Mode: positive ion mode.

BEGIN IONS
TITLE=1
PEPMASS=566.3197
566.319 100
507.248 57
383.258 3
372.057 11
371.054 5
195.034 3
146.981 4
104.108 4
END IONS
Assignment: Precursor loses C3H9N to 507.248. Main product ions: 507.248 C25H41NaO7P+, 146.981 C2H5NaO4P+. Likely formula C28H50NO7P ([M+Na]+, ion C28H50NNaO7P+). Likely class: Glycerophospholipids. Eluted at 1.3 min.

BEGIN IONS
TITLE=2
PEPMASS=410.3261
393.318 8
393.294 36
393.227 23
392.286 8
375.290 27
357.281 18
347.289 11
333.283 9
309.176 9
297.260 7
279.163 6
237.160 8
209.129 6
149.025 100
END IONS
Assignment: Precursor loses H2O + NH3 to 375.290. Ion formula C24H44NO4+; adduct and structure open. A better scan would help confirm this. Eluted at 1.2 min.

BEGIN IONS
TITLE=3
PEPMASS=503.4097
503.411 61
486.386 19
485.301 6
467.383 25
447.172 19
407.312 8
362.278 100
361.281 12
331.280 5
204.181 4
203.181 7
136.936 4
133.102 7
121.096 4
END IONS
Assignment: Precursor loses NH3 to 486.386. Small ions: 133.102 C10H13+. Eluted at 1.3 min.

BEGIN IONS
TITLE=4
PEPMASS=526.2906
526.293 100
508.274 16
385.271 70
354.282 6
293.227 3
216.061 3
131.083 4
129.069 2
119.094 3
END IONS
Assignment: Ion formula C27H45NO7P+; adduct and structure open. A better scan would help confirm this. Eluted at 1.3 min.

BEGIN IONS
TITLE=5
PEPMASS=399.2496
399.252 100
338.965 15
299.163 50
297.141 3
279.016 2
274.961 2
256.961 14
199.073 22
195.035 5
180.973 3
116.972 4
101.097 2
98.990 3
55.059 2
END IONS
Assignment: Peaks explained: 299.163 C12H28O6P+, 199.073 C6H16O5P+. Likely Tri(butoxyethyl)phosphate, CCCCOCCOP(=O)(OCCOCCCC)OCCOCCCC (C18H39O7P, [M+H]+). Eluted at 1.2 min.
Ranked candidates for C18H39O7P [M+H]+: Tri(butoxyethyl)phosphate, CCCCOCCOP(=O)(OCCOCCCC)OCCOCCCC 78%; not listed 22%

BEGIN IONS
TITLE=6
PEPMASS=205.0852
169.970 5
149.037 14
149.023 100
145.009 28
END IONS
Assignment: Precursor loses C4H8 to 149.023. Likely formula C12H12O3 ([M+H]+, ion C12H13O3+). Eluted at 1.2 min.
Ranked candidates for C12H14O4 [M+H-H2O]+: Monobutyl phthalate, CCCCOC(=O)c1ccccc1C(=O)O 11%; not listed 89%

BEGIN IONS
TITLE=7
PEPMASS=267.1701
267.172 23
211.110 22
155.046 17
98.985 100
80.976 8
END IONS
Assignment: Tentative formulas, best first: C14H28KO2+ (67% of fragment height). Eluted at 1.2 min.

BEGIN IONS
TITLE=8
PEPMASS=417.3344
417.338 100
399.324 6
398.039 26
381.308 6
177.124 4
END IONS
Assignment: Precursor loses H2O to 399.324. Ion formula probably C27H45O3+. Eluted at 1.2 min.

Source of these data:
Organism or sample type: Homo sapiens
Method: QTOF positive mode
Material: plasma
Dataset: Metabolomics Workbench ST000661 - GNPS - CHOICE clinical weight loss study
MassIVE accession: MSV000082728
